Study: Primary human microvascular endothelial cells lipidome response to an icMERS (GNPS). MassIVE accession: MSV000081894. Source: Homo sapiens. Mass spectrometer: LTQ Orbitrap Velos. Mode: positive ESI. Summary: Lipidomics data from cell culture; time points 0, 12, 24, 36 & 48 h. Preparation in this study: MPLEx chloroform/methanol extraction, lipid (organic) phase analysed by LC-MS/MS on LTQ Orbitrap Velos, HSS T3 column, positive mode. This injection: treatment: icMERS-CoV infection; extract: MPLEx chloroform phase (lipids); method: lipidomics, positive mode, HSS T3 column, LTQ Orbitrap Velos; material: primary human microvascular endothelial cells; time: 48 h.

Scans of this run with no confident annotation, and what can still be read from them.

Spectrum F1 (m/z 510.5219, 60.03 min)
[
(326.3769,121) = C22H48N+
(367.4417,92)
(371.3471,37)
(475.5495,88)
(487.7028,38)
(492.5890,317)
(493.5184,999)
]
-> Tentative composition C33H68NO2+. A better scan would help confirm this. Confidence 0.78.

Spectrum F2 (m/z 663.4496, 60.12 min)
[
(439.2011,135) = C26H32O4P+
(495.2634,999) = C30H40O4P+
(551.3264,759) = C34H48O4P+
(607.3885,209) = C38H56O4P+ (C4H8 lost)
]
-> [M+H]+ of C42H63O4P; probably Tris(2,4-di-tert-butylphenyl)phosphate, CC(C)(C)c1ccc(OP(=O)(Oc2ccc(C(C)(C)C)cc2C(C)(C)C)Oc2ccc(C(C)(C)C)cc2C(C)(C)C)c(C(C)(C)C)c1 or a near isomer. Confidence 0.75.
Candidates for C42H63O4P [M+H]+, with the chance of each: Tris(2,4-di-tert-butylphenyl)phosphate, CC(C)(C)c1ccc(OP(=O)(Oc2ccc(C(C)(C)C)cc2C(C)(C)C)Oc2ccc(C(C)(C)C)cc2C(C)(C)C)c(C(C)(C)C)c1 0.40; tris(3,5-ditert-butylphenyl) phosphate, CC(C)(C)c1cc(OP(=O)(Oc2cc(C(C)(C)C)cc(C(C)(C)C)c2)Oc2cc(C(C)(C)C)cc(C(C)(C)C)c2)cc(C(C)(C)C)c1 0.04; other 0.56

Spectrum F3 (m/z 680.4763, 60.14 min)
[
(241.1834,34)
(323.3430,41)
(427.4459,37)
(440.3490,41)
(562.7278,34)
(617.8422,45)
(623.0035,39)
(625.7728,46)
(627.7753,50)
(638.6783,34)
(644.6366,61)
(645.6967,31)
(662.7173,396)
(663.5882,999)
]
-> Composition C42H67NO4P+; not identified further. This ion alone may not settle the call. Some main peaks are unassigned, so the spectrum may be mixed.
